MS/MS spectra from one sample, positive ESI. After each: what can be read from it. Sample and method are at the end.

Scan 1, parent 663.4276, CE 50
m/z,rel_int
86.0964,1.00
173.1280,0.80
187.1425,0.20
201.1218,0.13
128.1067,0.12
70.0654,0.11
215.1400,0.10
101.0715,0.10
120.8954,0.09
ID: Ion formula probably C30H59N6O10+. (p = 0.63). RT 271 s.
Ranked candidates for C15H29N3O5 [2M+H]+: Thr-Val-Leu, CC(C)CC(NC(=O)C(NC(=O)C(N)C(C)O)C(C)C)C(=O)O 0.12; not listed 0.88
Fragment ions: 70.0654 C4H8N+; 86.0964 C5H12N+; 101.0715 C4H9N2O+; 128.1067 C7H14NO+; 173.1280 C8H17N2O2+

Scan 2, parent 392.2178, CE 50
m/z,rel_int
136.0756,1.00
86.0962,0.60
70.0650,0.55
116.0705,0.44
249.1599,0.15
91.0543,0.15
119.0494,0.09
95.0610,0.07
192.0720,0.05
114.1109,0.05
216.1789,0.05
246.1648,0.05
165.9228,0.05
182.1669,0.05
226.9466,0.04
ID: [M+H]+ of C20H29N3O5; a weak lead is Tyr-Ile-Pro, CCC(C)C(NC(=O)C(N)Cc1ccc(O)cc1)C(=O)N1CCCC1C(=O)O or something close to it. Class: Carboxylic acids and derivatives. (p = 0.53). RT 271 s.
Ranked candidates for C20H29N3O5 [M+H]+: Tyr-Ile-Pro, CCC(C)C(NC(=O)C(N)Cc1ccc(O)cc1)C(=O)N1CCCC1C(=O)O 0.25; Tyr-Leu-Pro, CC(C)CC(NC(=O)C(N)Cc1ccc(O)cc1)C(=O)N1CCCC1C(=O)O 0.05; Leu-Tyr-Pro, CC(C)CC(N)C(=O)NC(Cc1ccc(O)cc1)C(=O)N1CCCC1C(=O)O 0.03; Ile-Tyr-Pro, CCC(C)C(N)C(=O)NC(Cc1ccc(O)cc1)C(=O)N1CCCC1C(=O)O 0.03; not listed 0.64
Fragment ions: 70.0650 C4H8N+; 86.0962 C5H12N+; 91.0543 C7H7+; 95.0610 C5H7N2+; 116.0705 C5H10NO2+; 119.0494 C8H7O+; 136.0756 C8H10NO+; 249.1599 C14H21N2O2+ (C6H9NO3 lost)

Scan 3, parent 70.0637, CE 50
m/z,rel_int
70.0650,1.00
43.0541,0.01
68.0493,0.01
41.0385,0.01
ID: Ion formula probably C4H8N+. (p = 0.88). RT 272 s.
Fragment ions: 41.0385 C3H5+ (CH3N lost); 43.0541 C3H7+ (HCN lost); 70.0650 C4H8N+ (precursor)

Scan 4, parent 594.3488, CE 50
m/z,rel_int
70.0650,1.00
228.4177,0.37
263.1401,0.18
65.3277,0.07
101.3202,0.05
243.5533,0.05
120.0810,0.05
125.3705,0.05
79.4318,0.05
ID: Ion formula probably C29H48N5O8+. A better scan would help confirm this. (p = 0.74). RT 273 s.
Fragment ions: 70.0650 C4H8N+; 120.0810 C8H10N+

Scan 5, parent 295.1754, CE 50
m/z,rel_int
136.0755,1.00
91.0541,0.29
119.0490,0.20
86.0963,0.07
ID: Ion formula probably C14H23N4O3+. (p = 0.64) The spectrum may be mixed. RT 273 s.
Fragment ions: 86.0963 C5H12N+; 91.0541 C7H7+; 119.0490 C8H7O+ (C6H16N4O2 lost); 136.0755 C8H10NO+ (C6H13N3O2 lost)

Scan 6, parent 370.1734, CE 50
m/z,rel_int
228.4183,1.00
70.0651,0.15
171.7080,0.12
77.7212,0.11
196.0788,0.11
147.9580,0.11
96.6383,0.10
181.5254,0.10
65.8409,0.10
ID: Ion formula probably C15H29KN3O5+. Another ion of the same compound would help confirm this. Some main peaks are unassigned, so the spectrum may be mixed. RT 274 s.

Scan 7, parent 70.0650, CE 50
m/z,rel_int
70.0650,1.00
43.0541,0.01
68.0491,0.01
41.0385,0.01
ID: The ion is C4H8N+. (p = 0.99). RT 274 s.
Fragment ions: 41.0385 C3H5+ (CH3N lost); 43.0541 C3H7+ (HCN lost); 70.0650 C4H8N+ (precursor)

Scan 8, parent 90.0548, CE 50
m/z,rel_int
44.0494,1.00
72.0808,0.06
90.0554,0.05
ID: The ion is C3H8NO2+. Class: Carboxylic acids and derivatives. Possibly formed in the source. (p = 1.00). RT 275 s.
Fragment ions: 44.0494 C2H6N+ (CH2O2 lost); 90.0554 C3H8NO2+ (precursor)

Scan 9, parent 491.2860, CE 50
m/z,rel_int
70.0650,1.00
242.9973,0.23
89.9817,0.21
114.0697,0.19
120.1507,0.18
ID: The ion is C25H39N4O6+. A better scan would help confirm this. (p = 0.98). RT 276 s.
Fragment ions: 70.0650 C4H8N+; 89.9817 CNO4+

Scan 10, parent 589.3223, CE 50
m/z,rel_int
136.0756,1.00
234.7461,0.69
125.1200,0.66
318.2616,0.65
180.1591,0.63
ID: Likely H-Tyr-Leu-OH, CC(C)CC(NC(=O)C(N)Cc1ccc(O)cc1)C(=O)O or a close isomer (C15H22N2O4, [2M+H]+). Another ion of the same compound would help confirm this. (p = 0.74). RT 276 s.
Fragment ions: 136.0756 C8H10NO+

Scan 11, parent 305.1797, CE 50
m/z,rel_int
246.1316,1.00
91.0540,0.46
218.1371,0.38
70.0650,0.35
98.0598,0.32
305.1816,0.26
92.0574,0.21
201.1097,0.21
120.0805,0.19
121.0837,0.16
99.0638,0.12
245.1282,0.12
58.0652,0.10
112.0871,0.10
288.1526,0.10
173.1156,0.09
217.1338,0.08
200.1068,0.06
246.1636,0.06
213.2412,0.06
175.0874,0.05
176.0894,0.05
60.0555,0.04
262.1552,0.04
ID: The ion is C15H22N5O2+. Class: Carboxylic acids and derivatives. The selected precursor is its M+1 isotope peak. (p = 0.98). RT 277 s.

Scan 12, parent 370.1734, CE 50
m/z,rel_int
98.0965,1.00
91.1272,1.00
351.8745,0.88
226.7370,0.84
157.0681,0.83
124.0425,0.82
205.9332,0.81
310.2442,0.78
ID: The ion is C15H29KN3O5+. Another ion of the same compound would help confirm this. Some main peaks are unassigned, so the spectrum may be mixed. RT 278 s.

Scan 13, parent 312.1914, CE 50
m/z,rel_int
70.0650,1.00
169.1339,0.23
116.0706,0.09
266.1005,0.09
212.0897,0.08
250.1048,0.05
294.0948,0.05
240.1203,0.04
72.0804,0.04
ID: [M+H]+ of C15H25N3O4; a weak lead is Pro-Val-Pro, CC(C)C(NC(=O)C1CCCN1)C(=O)N1CCCC1C(=O)O or something close to it. Class: Carboxylic acids and derivatives. (p = 0.62). RT 279 s.
Ranked candidates for C15H25N3O4 [M+H]+: Pro-Val-Pro, CC(C)C(NC(=O)C1CCCN1)C(=O)N1CCCC1C(=O)O 0.62; Val-pro-pro, CC(C)C(N)C(=O)N1CCCC1C(=O)N1CCCC1C(=O)O 0.06; not listed 0.32
Fragment ions: 70.0650 C4H8N+; 72.0804 C4H10N+; 116.0706 C5H10NO2+ (C10H16N2O2 lost); 169.1339 C9H17N2O+ (C6H9NO3 lost)

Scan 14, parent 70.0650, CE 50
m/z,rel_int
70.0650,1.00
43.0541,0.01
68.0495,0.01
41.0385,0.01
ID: The ion is C4H8N+. (p = 0.99). RT 279 s.
Fragment ions: 41.0385 C3H5+ (CH3N lost); 43.0541 C3H7+ (HCN lost); 70.0650 C4H8N+ (precursor)

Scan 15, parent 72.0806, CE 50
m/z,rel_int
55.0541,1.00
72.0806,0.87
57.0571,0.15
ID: The ion is C4H10N+. Possibly formed in the source. (p = 1.00). RT 279 s.
Fragment ions: 55.0541 C4H7+ (NH3 lost); 72.0806 C4H10N+ (precursor)

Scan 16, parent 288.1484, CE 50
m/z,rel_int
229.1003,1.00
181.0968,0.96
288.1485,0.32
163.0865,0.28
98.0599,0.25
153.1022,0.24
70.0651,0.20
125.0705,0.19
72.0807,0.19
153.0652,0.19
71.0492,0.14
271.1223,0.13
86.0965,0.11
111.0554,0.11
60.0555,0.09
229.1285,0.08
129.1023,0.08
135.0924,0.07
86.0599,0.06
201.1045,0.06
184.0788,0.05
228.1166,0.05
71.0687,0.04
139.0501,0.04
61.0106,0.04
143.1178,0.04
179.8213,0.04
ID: Ion C11H22N5O2S+, likely [M+H]+ of C11H21N5O2S; structure open. (p = 0.83). RT 279 s.
Ranked candidates for C11H21N5O2S [M+H]+: CSCCC1NC(=O)C(CCCNC(=N)N)NC1=O (in silico) 0.18; not listed 0.82
Fragment ions: 61.0106 C2H5S+; 70.0651 C4H8N+; 71.0492 C4H7O+; 72.0807 C4H10N+; 86.0599 C4H8NO+; 86.0965 C5H12N+; 98.0599 C5H8NO+ (C6H14N4OS lost); 111.0554 C5H7N2O+ (C6H15N3OS lost); 125.0705 C6H9N2O+ (C5H13N3OS lost); 129.1023 C6H13N2O+ (C5H9N3OS lost); 135.0924 C8H11N2+ (C3H11N3O2S lost); 139.0501 C6H7N2O2+ (C5H15N3S lost); 143.1178 C7H15N2O+ (C4H7N3OS lost); 153.0652 C7H9N2O2+ (C4H13N3S lost); 153.1022 C8H13N2O+ (C3H9N3OS lost); 163.0865 C9H11N2O+ (C2H11N3OS lost); 181.0968 C9H13N2O2+ (C2H9N3S lost); 184.0788 C9H14NOS+ (C2H8N4O lost); 201.1045 C9H17N2OS+ (C2H5N3O lost); 228.1166 C10H18N3OS+ (CH4N2O lost); 229.1003 C10H17N2O2S+ (CH5N3 lost); 271.1223 C11H19N4O2S+ (NH3 lost); 288.1485 C11H22N5O2S+ (precursor)

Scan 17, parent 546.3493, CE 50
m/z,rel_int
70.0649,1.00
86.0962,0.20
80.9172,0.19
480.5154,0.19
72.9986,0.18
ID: Small ions: 86.0962 C5H12N+, 70.0649 C4H8N+. RT 280 s.

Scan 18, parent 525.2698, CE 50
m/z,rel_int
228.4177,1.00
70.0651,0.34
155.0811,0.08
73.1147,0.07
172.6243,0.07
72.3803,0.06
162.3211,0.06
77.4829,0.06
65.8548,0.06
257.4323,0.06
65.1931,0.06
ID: Ion formula probably C28H37N4O6+. Some main peaks are unassigned, so the spectrum may be mixed. RT 280 s.

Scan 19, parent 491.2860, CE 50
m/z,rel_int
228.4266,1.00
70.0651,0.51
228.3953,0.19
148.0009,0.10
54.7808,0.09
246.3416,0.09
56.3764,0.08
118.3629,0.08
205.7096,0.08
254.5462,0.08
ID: The ion is C25H39N4O6+. A better scan would help confirm this. Some main peaks are unassigned, so the spectrum may be mixed. RT 281 s.

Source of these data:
Source: Escherichia coli
Mass spectrometer: Thermo Orbitrap Exploris 240
Strain: clinical isolate
Material: culture supernatant
Dose: 4x MIC
Time: 2 h
Title: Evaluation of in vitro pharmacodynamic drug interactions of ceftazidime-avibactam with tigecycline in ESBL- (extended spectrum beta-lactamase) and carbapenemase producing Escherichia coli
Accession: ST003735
